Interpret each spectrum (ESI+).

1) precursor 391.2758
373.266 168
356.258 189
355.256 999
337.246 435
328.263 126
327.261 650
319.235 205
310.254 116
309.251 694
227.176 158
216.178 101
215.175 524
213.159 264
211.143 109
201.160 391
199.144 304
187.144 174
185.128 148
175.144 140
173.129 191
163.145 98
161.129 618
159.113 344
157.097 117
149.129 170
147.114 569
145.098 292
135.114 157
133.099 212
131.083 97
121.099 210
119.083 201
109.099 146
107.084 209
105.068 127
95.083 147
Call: Losses from the precursor: H2O to 373.266, 2 H2O to 355.256, 3 H2O to 337.246, CH2O2 + H2O to 327.261. No formula scored well. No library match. Elutes at 357 s.

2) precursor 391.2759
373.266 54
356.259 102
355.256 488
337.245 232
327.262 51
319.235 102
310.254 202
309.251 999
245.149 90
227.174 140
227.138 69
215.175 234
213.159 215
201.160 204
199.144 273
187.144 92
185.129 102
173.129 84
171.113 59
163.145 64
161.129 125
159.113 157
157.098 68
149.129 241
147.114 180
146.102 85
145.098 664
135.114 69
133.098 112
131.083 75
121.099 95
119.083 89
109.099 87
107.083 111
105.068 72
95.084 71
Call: Losses from the precursor: 2 H2O to 355.256, 3 H2O to 337.245. No formula scored well. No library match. Elutes at 368 s.

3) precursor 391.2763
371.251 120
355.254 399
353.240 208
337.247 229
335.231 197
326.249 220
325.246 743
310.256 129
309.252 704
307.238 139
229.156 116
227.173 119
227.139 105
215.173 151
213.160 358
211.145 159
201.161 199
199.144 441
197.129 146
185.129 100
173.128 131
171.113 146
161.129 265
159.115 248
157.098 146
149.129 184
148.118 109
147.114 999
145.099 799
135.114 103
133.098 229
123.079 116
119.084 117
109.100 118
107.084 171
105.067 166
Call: Losses from the precursor: 2 H2O to 355.254, 3 H2O to 337.247. No formula scored well. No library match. Elutes at 378 s.

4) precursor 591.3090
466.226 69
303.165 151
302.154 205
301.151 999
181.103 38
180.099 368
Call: Ion formula probably C33H41N4O6+. What was isolated is the M+2 isotope of that ion. Elutes at 430 s.

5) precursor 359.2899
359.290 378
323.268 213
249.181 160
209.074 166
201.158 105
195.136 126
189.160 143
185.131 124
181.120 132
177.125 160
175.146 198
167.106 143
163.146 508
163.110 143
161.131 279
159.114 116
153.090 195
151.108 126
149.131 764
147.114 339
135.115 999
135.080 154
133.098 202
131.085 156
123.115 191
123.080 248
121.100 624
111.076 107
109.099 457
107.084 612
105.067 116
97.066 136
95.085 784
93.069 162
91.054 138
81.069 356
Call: Losses from the precursor: 2 H2O to 323.268. No formula scored well. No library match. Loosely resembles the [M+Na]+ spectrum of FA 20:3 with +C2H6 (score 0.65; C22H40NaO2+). Elutes at 436 s.

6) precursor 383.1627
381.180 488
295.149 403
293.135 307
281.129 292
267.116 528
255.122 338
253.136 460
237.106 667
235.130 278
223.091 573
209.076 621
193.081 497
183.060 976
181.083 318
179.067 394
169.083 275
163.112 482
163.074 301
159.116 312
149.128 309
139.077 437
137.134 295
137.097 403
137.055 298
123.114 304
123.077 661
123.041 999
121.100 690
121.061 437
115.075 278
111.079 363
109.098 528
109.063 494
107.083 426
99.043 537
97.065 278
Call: Fragments with one fitting formula: 149.128 C6H17N2O2+, 137.134 C10H17+. No formula scored well. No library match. Elutes at 440 s.

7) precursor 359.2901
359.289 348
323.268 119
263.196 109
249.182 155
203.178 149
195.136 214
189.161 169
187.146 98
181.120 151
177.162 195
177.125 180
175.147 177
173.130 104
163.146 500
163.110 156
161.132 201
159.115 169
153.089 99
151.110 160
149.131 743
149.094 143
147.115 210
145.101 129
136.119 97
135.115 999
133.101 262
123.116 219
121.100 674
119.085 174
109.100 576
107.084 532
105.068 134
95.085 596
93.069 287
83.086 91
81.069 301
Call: Likely Lithocholic acid, CC(CCC(=O)O)C1CCC2C3CCC4CC(O)CCC4(C)C3CCC12C or a close isomer (C24H40O3, [M+H-H2O]+). Elutes at 443 s.
Possible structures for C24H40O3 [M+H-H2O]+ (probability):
  Lithocholic acid, CC(CCC(=O)O)C1CCC2C3CCC4CC(O)CCC4(C)C3CCC12C 0.48
  CC(CCC(=O)O)C1CCC2C3CCC4CCCC(O)C4(C)C3CCC12C 0.04
  7alpha-Hydroxy-5beta-cholan-24-oic Acid, CC(CCC(=O)O)C1CCC2C3C(O)CC4CCCCC4(C)C3CCC12C 0.03
  not listed 0.45
Peaks:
  81.069 C6H9+
  83.086 C6H11+
  93.069 C7H9+
  95.085 C7H11+
  107.084 C8H11+
  109.100 C8H13+
  119.085 C9H11+
  121.100 C9H13+
  123.116 C9H15+
  133.101 C10H13+
  135.115 C10H15+
  145.101 C11H13+
  161.132 C12H17+
  175.147 C13H19+
  203.178 C15H23+

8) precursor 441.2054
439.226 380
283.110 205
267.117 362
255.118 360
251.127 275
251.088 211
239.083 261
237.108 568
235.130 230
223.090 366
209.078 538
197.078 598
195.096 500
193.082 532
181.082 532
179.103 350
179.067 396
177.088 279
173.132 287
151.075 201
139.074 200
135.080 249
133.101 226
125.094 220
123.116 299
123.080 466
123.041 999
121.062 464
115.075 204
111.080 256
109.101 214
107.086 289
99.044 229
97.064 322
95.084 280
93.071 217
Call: Likely formula C20H34O9 ([M+Na]+, ion C20H34NaO9+). A better scan would help confirm this. Elutes at 481 s.
Peaks:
  93.071 C7H9+
  97.064 C6H9O+
  99.044 C5H7O2+
  107.086 C8H11+
  109.101 C8H13+
  115.075 C6H11O2+
  121.062 C6H10NaO+
  123.116 C9H15+
  125.094 C6H14NaO+
  133.101 C10H13+
  151.075 C9H11O2+
  177.088 C9H14NaO2+
  179.067 C8H12NaO3+
  179.103 C9H16NaO2+
  235.130 C12H20NaO3+
  251.088 C11H16NaO5+

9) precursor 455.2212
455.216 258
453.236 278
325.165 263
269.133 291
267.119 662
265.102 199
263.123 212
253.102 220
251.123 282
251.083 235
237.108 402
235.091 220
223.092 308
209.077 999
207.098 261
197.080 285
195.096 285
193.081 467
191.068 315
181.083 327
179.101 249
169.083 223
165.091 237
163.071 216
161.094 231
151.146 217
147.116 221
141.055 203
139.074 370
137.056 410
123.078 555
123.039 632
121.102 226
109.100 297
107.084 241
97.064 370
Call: Likely formula C21H36O9 ([M+Na]+, ion C21H36NaO9+). A better scan would help confirm this. Elutes at 482 s.
Peaks:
  121.102 C9H13+
  141.055 C7H9O3+
  161.094 C9H14NaO+
  165.091 C10H13O2+
  169.083 C7H14NaO3+
  191.068 C9H12NaO3+
  207.098 C10H16NaO3+
  267.119 C12H20NaO5+

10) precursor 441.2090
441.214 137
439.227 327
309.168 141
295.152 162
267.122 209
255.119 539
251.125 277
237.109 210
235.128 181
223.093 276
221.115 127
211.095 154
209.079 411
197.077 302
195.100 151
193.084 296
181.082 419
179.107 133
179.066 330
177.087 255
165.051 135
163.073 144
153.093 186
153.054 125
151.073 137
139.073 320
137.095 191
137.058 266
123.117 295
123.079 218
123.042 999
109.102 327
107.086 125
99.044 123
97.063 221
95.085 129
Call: Losses from the precursor: C5H8O4 to 309.168, C6H10O4 to 295.152. Fragments with one fitting formula: 109.102 C8H13+, 107.086 C8H11+. No formula scored well. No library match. Elutes at 543 s.

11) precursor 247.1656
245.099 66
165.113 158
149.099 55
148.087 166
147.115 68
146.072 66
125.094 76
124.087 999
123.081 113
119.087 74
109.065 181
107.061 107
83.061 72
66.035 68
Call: Ion formula probably C12H19N6+. Elutes at 550 s.
Peaks:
  66.035 C4H4N+
  83.061 C4H7N2+
  107.061 C6H7N2+
  124.087 C6H10N3+
  146.072 C8H8N3+
  148.087 C8H10N3+
  165.113 C8H13N4+

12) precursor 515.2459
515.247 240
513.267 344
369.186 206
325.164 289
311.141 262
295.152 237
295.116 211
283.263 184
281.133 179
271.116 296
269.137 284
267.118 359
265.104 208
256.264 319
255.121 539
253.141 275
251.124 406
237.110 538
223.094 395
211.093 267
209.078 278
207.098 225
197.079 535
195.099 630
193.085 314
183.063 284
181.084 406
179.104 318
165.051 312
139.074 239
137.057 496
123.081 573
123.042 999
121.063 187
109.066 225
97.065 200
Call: Ion formula probably C21H35N6O9+. The call may need more than this one scan. Elutes at 576 s.
Peaks:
  97.065 C6H9O+
  109.066 C7H9O+
  281.133 C10H21N2O7+
  311.141 C18H19N2O3+
  515.247 C21H35N6O9+ precursor

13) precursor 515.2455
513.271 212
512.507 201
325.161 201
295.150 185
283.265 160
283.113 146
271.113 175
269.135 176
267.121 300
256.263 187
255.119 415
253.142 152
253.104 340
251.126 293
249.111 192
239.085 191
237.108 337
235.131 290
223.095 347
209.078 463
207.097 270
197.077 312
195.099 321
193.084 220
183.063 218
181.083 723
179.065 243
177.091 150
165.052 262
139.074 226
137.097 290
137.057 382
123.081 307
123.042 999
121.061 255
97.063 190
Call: Ion formula probably C21H35N6O9+. The call may need more than this one scan. Elutes at 579 s.
Peaks:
  121.061 C3H9N2O3+
  137.097 C9H13O+
  177.091 C11H13O2+
  207.097 C7H15N2O5+

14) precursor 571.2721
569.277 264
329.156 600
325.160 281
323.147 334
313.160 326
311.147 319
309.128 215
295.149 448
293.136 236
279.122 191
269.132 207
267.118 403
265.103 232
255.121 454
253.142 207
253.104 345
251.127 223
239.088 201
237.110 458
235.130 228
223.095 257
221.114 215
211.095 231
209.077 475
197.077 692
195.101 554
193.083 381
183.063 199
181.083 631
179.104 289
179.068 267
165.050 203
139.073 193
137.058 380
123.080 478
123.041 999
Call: Tentative formulas, best first: C26H44NaO12+ (score 0.13, explains 100%). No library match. Elutes at 584 s.

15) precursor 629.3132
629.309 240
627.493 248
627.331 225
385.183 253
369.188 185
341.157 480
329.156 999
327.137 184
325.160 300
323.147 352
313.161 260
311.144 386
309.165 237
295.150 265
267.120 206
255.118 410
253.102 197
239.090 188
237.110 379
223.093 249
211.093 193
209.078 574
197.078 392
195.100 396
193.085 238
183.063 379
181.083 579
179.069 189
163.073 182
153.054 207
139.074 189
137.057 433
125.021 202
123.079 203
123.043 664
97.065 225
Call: Tentative formulas, best first: C29H50NaO13+ (score 0.11, explains 96%). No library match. Elutes at 587 s.

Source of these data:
Species: Homo sapiens
Acquired on: maXis
Material: feces (swab extract)
Extract: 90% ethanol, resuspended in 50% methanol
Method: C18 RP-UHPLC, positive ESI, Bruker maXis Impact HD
Study: feeding study
Keywords: human, fecal, swab wash test
